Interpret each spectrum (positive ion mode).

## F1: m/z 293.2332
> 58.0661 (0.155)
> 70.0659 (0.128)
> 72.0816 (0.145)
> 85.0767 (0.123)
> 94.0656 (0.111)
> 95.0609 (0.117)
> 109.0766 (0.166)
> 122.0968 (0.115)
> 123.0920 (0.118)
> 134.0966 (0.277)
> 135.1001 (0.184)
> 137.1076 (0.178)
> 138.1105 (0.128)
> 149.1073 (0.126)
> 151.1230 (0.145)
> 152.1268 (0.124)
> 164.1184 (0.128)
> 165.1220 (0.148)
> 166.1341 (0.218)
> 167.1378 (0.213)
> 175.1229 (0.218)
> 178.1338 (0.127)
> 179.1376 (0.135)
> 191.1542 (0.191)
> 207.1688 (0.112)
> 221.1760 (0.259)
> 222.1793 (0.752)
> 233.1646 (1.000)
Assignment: By mass alone: 166.1341 C9H16N3+, 164.1184 C9H14N3+, 151.1230 C9H15N2+, 137.1076 C8H13N2+, 123.0920 C7H11N2+, 109.0766 C6H9N2+, 95.0609 C5H7N2+, 94.0656 C6H8N+, 85.0767 C4H9N2+, 72.0816 C4H10N+, 70.0659 C4H8N+, 58.0661 C3H8N+. No formula scored well. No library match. The spectrum may be mixed. Eluted at 18.7 min. Collision energy 40.

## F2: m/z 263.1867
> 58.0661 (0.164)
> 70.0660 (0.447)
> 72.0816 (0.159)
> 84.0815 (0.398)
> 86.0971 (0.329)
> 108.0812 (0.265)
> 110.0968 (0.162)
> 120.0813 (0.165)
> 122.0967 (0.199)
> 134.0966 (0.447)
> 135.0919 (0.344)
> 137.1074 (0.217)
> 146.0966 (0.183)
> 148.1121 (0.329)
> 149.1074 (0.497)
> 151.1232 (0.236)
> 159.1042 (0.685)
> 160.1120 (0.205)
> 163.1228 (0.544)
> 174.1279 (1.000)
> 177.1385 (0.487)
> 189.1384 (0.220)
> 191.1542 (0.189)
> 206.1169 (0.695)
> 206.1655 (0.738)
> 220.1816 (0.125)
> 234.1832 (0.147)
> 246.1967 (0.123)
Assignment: By mass alone: 174.1279 C12H16N+, 151.1232 C9H15N2+, 149.1074 C9H13N2+, 148.1121 C10H14N+, 146.0966 C10H12N+, 137.1074 C8H13N2+, 110.0968 C7H12N+, 108.0812 C7H10N+, 86.0971 C5H12N+, 84.0815 C5H10N+, 72.0816 C4H10N+, 70.0660 C4H8N+, 58.0661 C3H8N+. Commonly read as 86.0971 (leucine or isoleucine immonium), 84.0815 (lysine or pipecolate immonium), 70.0660 (proline immonium), though other structures fit. No formula scored well. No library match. The spectrum may be mixed. Eluted at 19.7 min. Collision energy 40.

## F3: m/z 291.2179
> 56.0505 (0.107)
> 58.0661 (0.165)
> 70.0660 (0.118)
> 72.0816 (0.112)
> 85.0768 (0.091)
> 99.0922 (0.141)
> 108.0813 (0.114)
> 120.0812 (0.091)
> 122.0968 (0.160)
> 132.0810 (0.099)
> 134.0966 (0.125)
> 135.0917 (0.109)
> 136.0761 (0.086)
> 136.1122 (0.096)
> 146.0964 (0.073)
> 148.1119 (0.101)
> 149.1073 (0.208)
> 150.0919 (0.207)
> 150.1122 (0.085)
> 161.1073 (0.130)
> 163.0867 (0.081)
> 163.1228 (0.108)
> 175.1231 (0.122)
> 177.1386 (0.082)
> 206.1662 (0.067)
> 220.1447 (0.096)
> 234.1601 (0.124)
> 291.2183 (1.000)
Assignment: By mass alone: 146.0964 C10H12N+, 136.1122 C9H14N+, 132.0810 C9H10N+, 108.0813 C7H10N+, 99.0922 C5H11N2+, 85.0768 C4H9N2+, 72.0816 C4H10N+, 70.0660 C4H8N+, 58.0661 C3H8N+, 56.0505 C3H6N+. Commonly read as 70.0660 (proline immonium), though other structures fit. No formula scored well. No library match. The spectrum may be mixed. Eluted at 18.3 min. Collision energy 40.

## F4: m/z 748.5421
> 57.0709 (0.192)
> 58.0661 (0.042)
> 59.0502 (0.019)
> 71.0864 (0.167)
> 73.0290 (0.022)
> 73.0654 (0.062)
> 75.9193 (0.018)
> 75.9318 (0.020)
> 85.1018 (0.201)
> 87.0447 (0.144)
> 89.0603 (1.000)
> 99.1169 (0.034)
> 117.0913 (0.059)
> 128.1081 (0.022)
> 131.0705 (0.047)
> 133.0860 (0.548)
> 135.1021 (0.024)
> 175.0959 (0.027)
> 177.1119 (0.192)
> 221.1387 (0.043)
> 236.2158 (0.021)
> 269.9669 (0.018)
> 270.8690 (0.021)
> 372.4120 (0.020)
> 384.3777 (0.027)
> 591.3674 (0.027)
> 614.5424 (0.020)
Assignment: Tentatively CCCCCCCCCCOCCOCCOCCOCCOCCOCCOCCOCCOCCOCCOCCOCCOCCO or a related isomer (C36H74O14, [M+NH4]+). Likely class: Organooxygen compounds. Eluted at 18.7 min. Collision energy 40.
Fragment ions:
- 221.1387 C10H21O5+
- 133.0860 C6H13O3+
- 131.0705 C6H11O3+
- 117.0913 C6H13O2+
- 89.0603 C4H9O2+
- 87.0447 C4H7O2+
- 85.1018 C6H13+
- 73.0654 C4H9O+
- 71.0864 C5H11+
- 57.0709 C4H9+
Candidates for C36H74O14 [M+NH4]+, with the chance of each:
- CCCCCCCCCCOCCOCCOCCOCCOCCOCCOCCOCCOCCOCCOCCOCCOCCO: 0.48
- not listed: 0.52

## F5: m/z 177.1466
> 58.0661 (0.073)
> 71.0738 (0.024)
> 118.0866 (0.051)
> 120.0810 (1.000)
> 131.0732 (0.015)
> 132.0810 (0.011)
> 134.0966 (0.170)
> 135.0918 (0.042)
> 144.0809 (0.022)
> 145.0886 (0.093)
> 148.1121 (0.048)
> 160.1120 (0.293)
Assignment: By mass alone: 118.0866 C5H12NO2+. No formula scored well. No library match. The spectrum may be mixed. Eluted at 15.7 min. Collision energy 40.

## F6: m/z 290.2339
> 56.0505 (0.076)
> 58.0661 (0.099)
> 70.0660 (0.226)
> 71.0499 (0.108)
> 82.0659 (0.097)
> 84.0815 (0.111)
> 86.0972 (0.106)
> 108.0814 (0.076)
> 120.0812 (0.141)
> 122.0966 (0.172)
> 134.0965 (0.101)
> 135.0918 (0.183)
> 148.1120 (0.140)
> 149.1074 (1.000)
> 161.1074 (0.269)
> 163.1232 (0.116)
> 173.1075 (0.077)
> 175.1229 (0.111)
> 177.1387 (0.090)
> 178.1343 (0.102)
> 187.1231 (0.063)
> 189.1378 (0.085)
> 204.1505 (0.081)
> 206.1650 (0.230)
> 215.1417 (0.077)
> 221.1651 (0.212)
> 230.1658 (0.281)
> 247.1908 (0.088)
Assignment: By mass alone: 173.1075 C11H13N2+, 163.1232 C10H15N2+, 161.1074 C10H13N2+, 149.1074 C9H13N2+, 86.0972 C5H12N+, 84.0815 C5H10N+, 82.0659 C5H8N+, 71.0499 C4H7O+, 70.0660 C4H8N+, 58.0661 C3H8N+, 56.0505 C3H6N+. Commonly read as 70.0660 (proline immonium), though other structures fit. Formula candidates: C16H28N5+ (score 0.22, explains 82%). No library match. The spectrum may be mixed. Eluted at 20.0 min. Collision energy 40.

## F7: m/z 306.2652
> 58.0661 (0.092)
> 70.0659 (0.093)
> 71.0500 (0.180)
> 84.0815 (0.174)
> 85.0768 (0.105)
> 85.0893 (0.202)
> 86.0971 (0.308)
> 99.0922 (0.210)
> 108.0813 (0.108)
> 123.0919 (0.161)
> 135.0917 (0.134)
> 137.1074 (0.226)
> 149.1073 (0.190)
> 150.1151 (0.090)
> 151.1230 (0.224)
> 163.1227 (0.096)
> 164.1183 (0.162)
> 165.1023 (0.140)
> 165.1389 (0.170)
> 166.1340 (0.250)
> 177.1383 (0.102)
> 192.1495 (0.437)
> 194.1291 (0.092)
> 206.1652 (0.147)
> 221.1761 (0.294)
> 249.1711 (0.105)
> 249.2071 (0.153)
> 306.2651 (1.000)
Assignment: By mass alone: 166.1340 C9H16N3+, 165.1389 C10H17N2+, 164.1183 C9H14N3+, 151.1230 C9H15N2+, 149.1073 C9H13N2+, 137.1074 C8H13N2+, 123.0919 C7H11N2+, 99.0922 C5H11N2+, 86.0971 C5H12N+, 85.0768 C4H9N2+, 84.0815 C5H10N+, 71.0500 C4H7O+, 70.0659 C4H8N+, 58.0661 C3H8N+. Commonly read as 86.0971 (leucine or isoleucine immonium), 84.0815 (lysine or pipecolate immonium), 70.0659 (proline immonium), though other structures fit. No formula scored well. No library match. Eluted at 18.3 min. Collision energy 40.

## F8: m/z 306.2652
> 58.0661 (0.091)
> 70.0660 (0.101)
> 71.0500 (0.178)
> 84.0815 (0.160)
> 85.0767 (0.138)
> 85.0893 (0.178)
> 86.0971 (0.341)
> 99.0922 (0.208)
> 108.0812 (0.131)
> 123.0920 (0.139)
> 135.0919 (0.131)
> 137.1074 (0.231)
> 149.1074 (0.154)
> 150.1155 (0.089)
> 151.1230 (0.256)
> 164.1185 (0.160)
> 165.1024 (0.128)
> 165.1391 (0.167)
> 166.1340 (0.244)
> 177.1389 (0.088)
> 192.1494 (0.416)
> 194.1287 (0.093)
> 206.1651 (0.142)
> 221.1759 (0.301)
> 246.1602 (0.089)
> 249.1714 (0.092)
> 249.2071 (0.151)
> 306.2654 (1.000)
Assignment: By mass alone: 166.1340 C9H16N3+, 165.1391 C10H17N2+, 164.1185 C9H14N3+, 151.1230 C9H15N2+, 149.1074 C9H13N2+, 137.1074 C8H13N2+, 123.0920 C7H11N2+, 99.0922 C5H11N2+, 86.0971 C5H12N+, 85.0767 C4H9N2+, 84.0815 C5H10N+, 71.0500 C4H7O+, 70.0660 C4H8N+, 58.0661 C3H8N+. Commonly read as 86.0971 (leucine or isoleucine immonium), 84.0815 (lysine or pipecolate immonium), 70.0660 (proline immonium), though other structures fit. No formula scored well. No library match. Eluted at 17.2 min. Collision energy 40.

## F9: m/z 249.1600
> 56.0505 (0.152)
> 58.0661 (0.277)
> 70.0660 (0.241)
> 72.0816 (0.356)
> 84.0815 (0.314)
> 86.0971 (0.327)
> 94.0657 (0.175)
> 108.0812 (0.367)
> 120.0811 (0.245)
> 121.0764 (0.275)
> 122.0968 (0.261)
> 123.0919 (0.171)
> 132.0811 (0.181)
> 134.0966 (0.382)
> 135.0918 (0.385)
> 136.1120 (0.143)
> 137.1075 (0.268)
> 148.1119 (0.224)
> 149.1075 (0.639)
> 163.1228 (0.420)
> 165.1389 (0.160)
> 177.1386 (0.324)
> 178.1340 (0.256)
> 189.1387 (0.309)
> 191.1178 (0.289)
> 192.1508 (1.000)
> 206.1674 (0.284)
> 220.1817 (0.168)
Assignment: Mass differences fit C2H4O2 to 189.1387. By mass alone: 165.1389 C10H17N2+, 149.1075 C9H13N2+, 137.1075 C8H13N2+, 136.1120 C9H14N+, 132.0811 C9H10N+, 123.0919 C7H11N2+, 121.0764 C7H9N2+, 108.0812 C7H10N+, 94.0657 C6H8N+, 86.0971 C5H12N+, 84.0815 C5H10N+, 72.0816 C4H10N+, 70.0660 C4H8N+, 58.0661 C3H8N+, 56.0505 C3H6N+. Commonly read as 86.0971 (leucine or isoleucine immonium), 84.0815 (lysine or pipecolate immonium), 70.0660 (proline immonium), though other structures fit. No formula scored well. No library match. The spectrum may be mixed. Eluted at 16.4 min. Collision energy 40.

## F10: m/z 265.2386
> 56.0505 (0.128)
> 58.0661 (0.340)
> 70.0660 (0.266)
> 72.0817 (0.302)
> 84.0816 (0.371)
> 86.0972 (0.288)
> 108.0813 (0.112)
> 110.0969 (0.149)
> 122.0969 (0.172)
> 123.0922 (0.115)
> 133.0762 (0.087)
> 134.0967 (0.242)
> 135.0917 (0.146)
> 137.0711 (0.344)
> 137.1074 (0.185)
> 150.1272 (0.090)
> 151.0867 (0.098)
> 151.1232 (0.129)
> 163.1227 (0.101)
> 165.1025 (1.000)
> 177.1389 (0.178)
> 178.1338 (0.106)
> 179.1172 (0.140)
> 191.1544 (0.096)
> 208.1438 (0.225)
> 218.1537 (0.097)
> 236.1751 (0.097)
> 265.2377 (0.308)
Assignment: By mass alone: 151.1232 C9H15N2+, 137.1074 C8H13N2+, 123.0922 C7H11N2+, 110.0969 C7H12N+, 108.0813 C7H10N+, 86.0972 C5H12N+, 84.0816 C5H10N+, 72.0817 C4H10N+, 70.0660 C4H8N+, 58.0661 C3H8N+, 56.0505 C3H6N+. Commonly read as 86.0972 (leucine or isoleucine immonium), 84.0816 (lysine or pipecolate immonium), 70.0660 (proline immonium), though other structures fit. No formula scored well. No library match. The spectrum may be mixed. Eluted at 19.2 min. Collision energy 40.

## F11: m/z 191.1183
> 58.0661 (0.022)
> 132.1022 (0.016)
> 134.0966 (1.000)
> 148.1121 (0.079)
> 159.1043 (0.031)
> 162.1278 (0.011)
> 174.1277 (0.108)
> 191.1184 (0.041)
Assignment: By mass alone: 148.1121 C10H14N+. No formula scored well. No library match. The spectrum may be mixed. Eluted at 18.0 min. Collision energy 40.

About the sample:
Organism: Mus musculus
Acquired on: Thermo Q Exactive Plus Orbitrap
Sample metadata: treatment: transverse aortic constriction; genotype: cardiomyocyte-specific Fgf21 knockout (aMHC-Cre); time: 8 weeks post-surgery; method: positive ion mode, reversed phase C18; material: heart; sample source: Heart
Study: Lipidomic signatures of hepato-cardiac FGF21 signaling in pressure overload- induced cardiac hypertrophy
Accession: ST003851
